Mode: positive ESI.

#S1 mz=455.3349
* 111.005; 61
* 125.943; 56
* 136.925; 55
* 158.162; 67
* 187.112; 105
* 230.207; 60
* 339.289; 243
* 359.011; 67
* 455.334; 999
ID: Tentative formulas, best first: C26H47O6+ (36% of fragment height). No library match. RT 11.4 min.

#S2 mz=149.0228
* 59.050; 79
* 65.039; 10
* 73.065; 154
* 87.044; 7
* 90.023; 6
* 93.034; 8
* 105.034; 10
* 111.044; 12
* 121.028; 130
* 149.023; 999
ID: Composition C8H5O3+; not identified further. RT 11.3 min.

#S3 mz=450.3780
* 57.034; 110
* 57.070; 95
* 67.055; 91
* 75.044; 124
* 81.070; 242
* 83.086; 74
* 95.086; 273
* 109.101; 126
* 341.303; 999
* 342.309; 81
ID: Composition C24H52NO6+; not identified further. RT 11.7 min.

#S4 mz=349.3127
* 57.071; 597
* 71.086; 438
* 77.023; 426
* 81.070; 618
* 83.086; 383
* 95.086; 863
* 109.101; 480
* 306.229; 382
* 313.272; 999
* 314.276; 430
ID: Probably MG 16:0, C19H38O4, as [M+NH4]+. The selected precursor is its M+1 isotope peak. Confidence 0.81. RT 11.1 min.

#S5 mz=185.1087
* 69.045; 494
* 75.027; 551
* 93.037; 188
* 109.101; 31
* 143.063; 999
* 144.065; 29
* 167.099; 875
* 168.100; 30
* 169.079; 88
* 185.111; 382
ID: Mass differences fit H2O to 167.099, C3H6 to 143.063. No formula scored well. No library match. RT 11.2 min.

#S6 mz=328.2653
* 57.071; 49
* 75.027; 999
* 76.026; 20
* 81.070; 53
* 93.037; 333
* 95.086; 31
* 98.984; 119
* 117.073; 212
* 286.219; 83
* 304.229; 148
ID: Fragments with one fitting formula: 81.070 C6H9+. Tentative formulas, best first: C19H38NOS+ (67% of fragment height). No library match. RT 11.7 min.

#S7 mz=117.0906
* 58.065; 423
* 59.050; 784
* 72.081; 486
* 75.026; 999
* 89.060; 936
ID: Composition C6H13O2+; not identified further. Much of the strong signal is not assigned to this ion. RT 11.3 min.

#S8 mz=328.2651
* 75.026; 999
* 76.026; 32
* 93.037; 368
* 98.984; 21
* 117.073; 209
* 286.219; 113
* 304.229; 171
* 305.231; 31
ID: Mass differences fit C3H6 to 286.219. Tentative formulas, best first: C19H38NOS+ (68% of fragment height). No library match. RT 11.0 min.

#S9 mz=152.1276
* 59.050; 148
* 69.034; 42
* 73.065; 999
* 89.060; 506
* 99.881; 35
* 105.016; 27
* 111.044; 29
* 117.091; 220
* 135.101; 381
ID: Likely 2-(2-Ethoxyethoxy)ethanol, CCOCCOCCO (C6H14O3, [M+NH4]+). Confidence 0.81. RT 11.4 min.
Chance of each structure for C6H14O3 [M+NH4]+: 2-(2-Ethoxyethoxy)ethanol, CCOCCOCCO, p=0.81 | none of these, p=0.19
Assigned peaks: 135.101 C6H15O3+ (NH3 lost) | 117.091 C6H13O2+ (H2O + NH3 lost) | 89.060 C4H9O2+ (C2H9NO lost) | 73.065 C4H9O+ from *CCOCC | 69.034 C4H5O+ (C2H13NO2 lost) | 59.050 C3H7O+ (C3H11NO2 lost)

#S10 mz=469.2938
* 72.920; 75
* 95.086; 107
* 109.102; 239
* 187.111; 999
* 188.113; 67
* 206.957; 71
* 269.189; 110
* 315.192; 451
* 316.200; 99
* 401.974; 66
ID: Best ion formula, uncertain: C29H41O5+. This ion alone may not settle the call. Confidence 0.60. RT 11.0 min.
Assigned peaks: 269.189 C19H25O+ | 187.111 C13H15O+ | 109.102 C8H13+ | 95.086 C7H11+

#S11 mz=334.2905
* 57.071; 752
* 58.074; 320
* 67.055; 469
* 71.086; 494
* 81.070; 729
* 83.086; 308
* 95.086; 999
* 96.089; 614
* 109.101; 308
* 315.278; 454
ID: Fragments with one fitting formula: 109.101 C8H13+, 95.086 C7H11+, 83.086 C6H11+, 81.070 C6H9+, 71.086 C5H11+, 67.055 C5H7+, 57.071 C4H9+. No formula scored well. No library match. RT 11.3 min.

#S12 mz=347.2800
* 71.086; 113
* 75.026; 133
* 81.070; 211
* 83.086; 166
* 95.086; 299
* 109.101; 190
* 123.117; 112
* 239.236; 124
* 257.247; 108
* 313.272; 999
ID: Fragments with one fitting formula: 123.117 C9H15+, 109.101 C8H13+, 95.086 C7H11+, 83.086 C6H11+, 81.070 C6H9+, 71.086 C5H11+. No formula scored well. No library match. RT 11.2 min.

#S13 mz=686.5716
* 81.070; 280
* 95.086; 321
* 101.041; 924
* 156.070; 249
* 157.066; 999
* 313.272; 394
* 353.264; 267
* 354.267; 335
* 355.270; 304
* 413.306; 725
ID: Fragments with one fitting formula: 95.086 C7H11+, 81.070 C6H9+. No formula scored well. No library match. RT 11.2 min.

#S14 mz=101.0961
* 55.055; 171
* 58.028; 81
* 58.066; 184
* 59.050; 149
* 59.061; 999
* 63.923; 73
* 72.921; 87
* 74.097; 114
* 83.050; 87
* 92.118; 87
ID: Best ion formula, uncertain: C6H13O+. A better scan would help confirm this. Much of the strong signal is not assigned to this ion. RT 11.0 min.

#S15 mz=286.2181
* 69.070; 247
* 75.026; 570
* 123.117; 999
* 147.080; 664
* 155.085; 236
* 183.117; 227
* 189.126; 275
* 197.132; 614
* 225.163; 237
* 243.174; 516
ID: Fragments with one fitting formula: 123.117 C9H15+, 69.070 C5H9+. No formula scored well. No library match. RT 11.2 min.

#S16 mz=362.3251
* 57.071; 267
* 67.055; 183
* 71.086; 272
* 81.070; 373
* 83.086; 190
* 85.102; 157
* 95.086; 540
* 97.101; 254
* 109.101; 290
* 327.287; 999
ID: Composition C20H44NO4+; not identified further. Confidence 1.00. RT 11.7 min.
Assigned peaks: 109.101 C8H13+ | 97.101 C7H13+ | 95.086 C7H11+ | 85.102 C6H13+ | 83.086 C6H11+ | 81.070 C6H9+ | 71.086 C5H11+ | 67.055 C5H7+ | 57.071 C4H9+

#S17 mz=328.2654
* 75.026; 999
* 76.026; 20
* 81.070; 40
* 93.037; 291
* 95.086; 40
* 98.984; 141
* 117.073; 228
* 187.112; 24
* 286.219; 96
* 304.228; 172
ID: Tentative formulas, best first: C19H38NOS+ (71% of fragment height). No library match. RT 11.3 min.

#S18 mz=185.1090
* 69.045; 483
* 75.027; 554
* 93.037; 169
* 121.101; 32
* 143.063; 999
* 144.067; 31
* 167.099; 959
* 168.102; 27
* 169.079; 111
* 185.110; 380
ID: Mass differences fit H2O to 167.099, C3H6 to 143.063. No formula scored well. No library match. RT 11.5 min.

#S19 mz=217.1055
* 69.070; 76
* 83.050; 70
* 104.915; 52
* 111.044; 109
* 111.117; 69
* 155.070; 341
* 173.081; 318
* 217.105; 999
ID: Fragments with one fitting formula: 155.070 C8H11O3+, 111.117 C8H15+, 111.044 C6H7O2+, 69.070 C5H9+. Tentative formulas, best first: C10H17O5+ (91% of fragment height). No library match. RT 11.7 min.

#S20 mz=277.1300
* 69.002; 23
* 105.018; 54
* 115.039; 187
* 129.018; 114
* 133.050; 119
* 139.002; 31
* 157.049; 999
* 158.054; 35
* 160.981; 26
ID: Fragments with one fitting formula: 115.039 C5H7O3+, 105.018 C3H5O4+. No formula scored well. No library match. RT 11.3 min.

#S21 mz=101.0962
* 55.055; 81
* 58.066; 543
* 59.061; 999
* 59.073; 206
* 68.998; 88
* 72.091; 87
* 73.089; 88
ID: Best ion formula, uncertain: C6H13O+. Possibly formed in the source. Much of the strong signal is not assigned to this ion. RT 11.6 min.

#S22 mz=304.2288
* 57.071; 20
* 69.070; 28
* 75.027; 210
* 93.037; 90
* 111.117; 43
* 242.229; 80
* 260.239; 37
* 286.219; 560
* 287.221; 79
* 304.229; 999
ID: Mass differences fit H2O to 286.219. Fragments with one fitting formula: 111.117 C8H15+, 69.070 C5H9+. Tentative formulas, best first: C16H34NO2S+ (79% of fragment height). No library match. RT 11.1 min.

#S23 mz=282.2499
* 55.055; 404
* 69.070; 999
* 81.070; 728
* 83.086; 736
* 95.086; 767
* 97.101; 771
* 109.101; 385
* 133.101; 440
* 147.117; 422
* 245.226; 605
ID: Composition C18H33O2+; not identified further. Likely class: Fatty Acyls. The selected precursor is its M+1 isotope peak. Confidence 0.94. RT 11.5 min.

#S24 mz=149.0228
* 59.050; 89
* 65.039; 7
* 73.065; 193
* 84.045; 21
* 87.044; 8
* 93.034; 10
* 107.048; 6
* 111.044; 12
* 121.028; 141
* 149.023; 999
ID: Composition C8H5O3+; not identified further. RT 11.7 min.

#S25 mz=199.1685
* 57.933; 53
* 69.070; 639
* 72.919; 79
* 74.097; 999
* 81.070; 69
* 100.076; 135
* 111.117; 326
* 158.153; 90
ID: C12H23O2+; most likely C12H22O2 as [M+H]+. No structure assigned. RT 11.7 min.

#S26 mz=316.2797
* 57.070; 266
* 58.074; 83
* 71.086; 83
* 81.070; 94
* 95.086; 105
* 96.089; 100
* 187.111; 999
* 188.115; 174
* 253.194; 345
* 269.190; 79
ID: Fragments with one fitting formula: 95.086 C7H11+, 81.070 C6H9+, 71.086 C5H11+, 57.070 C4H9+. No formula scored well. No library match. RT 11.3 min.

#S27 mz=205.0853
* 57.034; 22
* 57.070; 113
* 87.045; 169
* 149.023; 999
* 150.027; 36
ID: Tentatively Monobutyl phthalate, CCCCOC(=O)c1ccccc1C(=O)O (C12H14O4, [M+H-H2O]+). Confidence 0.66. RT 11.5 min.
Chance of each structure for C12H14O4 [M+H-H2O]+: Monobutyl phthalate, CCCCOC(=O)c1ccccc1C(=O)O, p=0.66 | none of these, p=0.34
Assigned peaks: 149.023 C8H5O3+ (C4H8 lost) | 87.045 C4H7O2+ | 57.070 C4H9+

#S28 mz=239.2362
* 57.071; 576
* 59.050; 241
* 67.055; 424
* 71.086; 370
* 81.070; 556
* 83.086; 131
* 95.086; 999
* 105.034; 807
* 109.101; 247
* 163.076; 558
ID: A weak lead: FA 16:0, C16H32O2, [M+H-H2O]+. Confidence 0.50. RT 11.6 min.
Assigned peaks: 109.101 C8H13+ | 95.086 C7H11+ | 83.086 C6H11+ | 81.070 C6H9+ | 71.086 C5H11+ | 67.055 C5H7+ | 59.050 C3H7O+ | 57.071 C4H9+

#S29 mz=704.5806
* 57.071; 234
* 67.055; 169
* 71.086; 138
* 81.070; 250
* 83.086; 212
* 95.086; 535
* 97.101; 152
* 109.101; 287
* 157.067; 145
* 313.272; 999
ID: Fragments with one fitting formula: 109.101 C8H13+, 97.101 C7H13+, 95.086 C7H11+, 83.086 C6H11+, 81.070 C6H9+, 71.086 C5H11+, 67.055 C5H7+, 57.071 C4H9+. No formula scored well. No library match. RT 11.2 min.

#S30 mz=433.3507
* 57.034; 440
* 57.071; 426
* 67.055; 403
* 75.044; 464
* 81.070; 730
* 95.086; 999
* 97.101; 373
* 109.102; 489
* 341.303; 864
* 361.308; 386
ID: C24H49O6+; most likely C24H48O6 as [M+H]+. No structure assigned. Confidence 0.72. RT 11.6 min.
Chance of each structure for C24H48O6 [M+H]+: CCCCCCCC(O)C(O)CCC(O)C(O)CCCCCCCCCCC(=O)O (in silico), p=0.06 | Tetrasclerol F, CCCCCCCCCC(O)C(O)CCC(O)C(O)CCCCCCCCC(=O)O, p=0.04 | none of these, p=0.90
Assigned peaks: 341.303 C21H41O3+ (C3H8O3 lost) | 109.102 C8H13+ | 97.101 C7H13+ | 95.086 C7H11+ | 81.070 C6H9+ | 75.044 C3H7O2+ | 67.055 C5H7+ | 57.071 C4H9+ | 57.034 C3H5O+

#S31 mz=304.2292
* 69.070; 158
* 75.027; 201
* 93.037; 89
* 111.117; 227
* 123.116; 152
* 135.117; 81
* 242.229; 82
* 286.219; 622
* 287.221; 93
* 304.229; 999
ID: Mass differences fit H2O to 286.219. Tentative formulas, best first: C16H34NO2S+ (81% of fragment height). Top candidate: [M+H]+ of C16H33NO2S. If C16H34NO2S+: peaks explained: 286.219 C16H32NOS+, 135.117 C10H15+, 123.116 C9H15+, 111.117 C8H15+, 93.037 C3H9OS+, 75.027 C3H7S+, 69.070 C5H9+. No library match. RT 11.4 min.

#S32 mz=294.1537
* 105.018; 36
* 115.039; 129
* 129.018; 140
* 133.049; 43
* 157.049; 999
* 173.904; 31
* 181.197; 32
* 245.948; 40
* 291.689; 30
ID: Likely Triethyl citrate, CCOC(=O)CC(O)(CC(=O)OCC)C(=O)OCC (C12H20O7, [M+NH4]+). Likely class: Carboxylic acids and derivatives. Confidence 0.87. RT 11.5 min.
Chance of each structure for C12H20O7 [M+NH4]+: Triethyl citrate, CCOC(=O)CC(O)(CC(=O)OCC)C(=O)OCC, p=0.87 | none of these, p=0.13
Assigned peaks: 157.049 C7H9O4+ | 133.049 C5H9O4+ | 129.018 C5H5O4+ | 115.039 C5H7O3+

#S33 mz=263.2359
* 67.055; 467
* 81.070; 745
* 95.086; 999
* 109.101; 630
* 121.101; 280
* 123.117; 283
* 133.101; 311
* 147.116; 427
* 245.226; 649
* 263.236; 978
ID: Composition C18H31O+; not identified further. Likely class: Fatty Acyls. Confidence 1.00. RT 11.7 min.
Assigned peaks: 263.236 C18H31O+ (precursor) | 245.226 C18H29+ (H2O lost) | 147.116 C11H15+ | 133.101 C10H13+ | 123.117 C9H15+ | 121.101 C9H13+ | 109.101 C8H13+ | 95.086 C7H11+ | 81.070 C6H9+ | 67.055 C5H7+

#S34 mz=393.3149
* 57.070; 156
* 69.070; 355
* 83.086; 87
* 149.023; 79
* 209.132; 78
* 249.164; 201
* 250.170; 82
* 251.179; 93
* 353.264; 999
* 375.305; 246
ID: Best ion formula, uncertain: C28H41O+. A better scan would help confirm this. Much of the strong signal is not assigned to this ion. RT 11.3 min.

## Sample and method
Organisms in the study include: Bacteria, Fungi
Acquired on: Q Exactive Plus
Setting: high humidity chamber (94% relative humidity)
Material: building material coupon swab
Project: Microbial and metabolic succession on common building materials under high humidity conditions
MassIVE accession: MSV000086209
